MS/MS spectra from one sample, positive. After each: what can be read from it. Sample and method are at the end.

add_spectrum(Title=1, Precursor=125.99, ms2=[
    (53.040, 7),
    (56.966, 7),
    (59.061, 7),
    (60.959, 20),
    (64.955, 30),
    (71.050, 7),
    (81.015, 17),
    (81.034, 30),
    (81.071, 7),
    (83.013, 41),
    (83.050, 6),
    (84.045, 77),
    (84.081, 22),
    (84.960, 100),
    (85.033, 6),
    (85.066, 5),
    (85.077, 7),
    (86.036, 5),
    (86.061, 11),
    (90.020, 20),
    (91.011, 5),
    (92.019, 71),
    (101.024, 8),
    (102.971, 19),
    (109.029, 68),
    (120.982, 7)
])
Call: Unknown. Retention 682 s. Energy setting: 30.

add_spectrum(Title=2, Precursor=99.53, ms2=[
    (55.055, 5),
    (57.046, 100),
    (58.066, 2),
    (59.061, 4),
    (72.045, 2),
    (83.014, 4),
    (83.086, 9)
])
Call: Unassigned. The spectrum may be mixed. Retention 679 s. Energy setting: 30.

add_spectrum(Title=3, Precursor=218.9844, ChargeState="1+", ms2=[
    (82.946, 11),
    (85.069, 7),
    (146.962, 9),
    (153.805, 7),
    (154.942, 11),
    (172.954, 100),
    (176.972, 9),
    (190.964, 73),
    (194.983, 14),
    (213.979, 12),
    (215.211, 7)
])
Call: Likely inorganic or metal-containing ion. Confidence 0.80. Retention 678 s. Energy setting: 30.

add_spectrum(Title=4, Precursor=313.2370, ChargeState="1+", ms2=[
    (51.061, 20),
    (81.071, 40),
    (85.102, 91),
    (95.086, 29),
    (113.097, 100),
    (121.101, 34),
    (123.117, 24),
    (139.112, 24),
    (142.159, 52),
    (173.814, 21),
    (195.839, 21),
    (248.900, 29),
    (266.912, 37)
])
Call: Low-mass fragments fit 142.159 C9H20N+, 123.117 C9H15+, 121.101 C9H13+, 95.086 C7H11+, 85.102 C6H13+, 81.071 C6H9+. Retention 674 s. Energy setting: 30.

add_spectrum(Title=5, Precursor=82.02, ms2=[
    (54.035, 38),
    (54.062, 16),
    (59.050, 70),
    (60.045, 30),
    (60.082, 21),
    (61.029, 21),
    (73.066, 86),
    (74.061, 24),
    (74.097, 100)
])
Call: No confident match or formula. The spectrum may be mixed. Retention 679 s. Energy setting: 30.

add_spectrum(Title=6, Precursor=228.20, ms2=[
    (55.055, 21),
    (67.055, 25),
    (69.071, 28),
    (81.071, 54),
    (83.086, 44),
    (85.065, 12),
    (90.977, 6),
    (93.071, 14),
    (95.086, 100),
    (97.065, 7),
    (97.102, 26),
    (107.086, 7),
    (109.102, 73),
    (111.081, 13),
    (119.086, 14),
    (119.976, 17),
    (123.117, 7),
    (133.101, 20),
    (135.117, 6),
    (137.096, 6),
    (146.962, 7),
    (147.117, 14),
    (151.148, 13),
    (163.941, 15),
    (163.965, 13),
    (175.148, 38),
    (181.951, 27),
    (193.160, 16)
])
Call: Unassigned. Retention 679 s. Energy setting: 30.

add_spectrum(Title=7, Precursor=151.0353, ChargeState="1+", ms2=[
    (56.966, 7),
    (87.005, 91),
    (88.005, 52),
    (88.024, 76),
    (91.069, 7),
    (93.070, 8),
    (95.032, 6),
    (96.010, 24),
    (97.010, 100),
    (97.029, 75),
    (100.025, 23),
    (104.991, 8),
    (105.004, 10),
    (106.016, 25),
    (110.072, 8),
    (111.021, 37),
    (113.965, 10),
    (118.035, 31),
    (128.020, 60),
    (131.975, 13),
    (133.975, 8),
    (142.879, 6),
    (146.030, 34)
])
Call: Likely magnesium adduct ion: MgC5H7N2O2+. Confidence 0.64. Retention 680 s. Energy setting: 30.

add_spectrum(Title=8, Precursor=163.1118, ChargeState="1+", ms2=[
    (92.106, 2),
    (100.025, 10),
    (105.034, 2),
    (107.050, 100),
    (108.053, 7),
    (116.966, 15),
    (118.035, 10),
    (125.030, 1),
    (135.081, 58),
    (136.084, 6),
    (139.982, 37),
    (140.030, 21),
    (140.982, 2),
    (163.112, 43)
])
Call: Low-mass fragments fit 107.050 C7H7O+. Retention 676 s. Energy setting: 30.

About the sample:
Sample origin: Zea mays
Acquired on: Thermo Q Exactive Orbitrap
Treatment: control temperature (normal day / normal night)
Method: positive mode
Time: 16 days after pollination
Material: Maize kernel
Sample: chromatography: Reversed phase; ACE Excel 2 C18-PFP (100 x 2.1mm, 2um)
Title: 2014 Biotron Experiment Metabolites
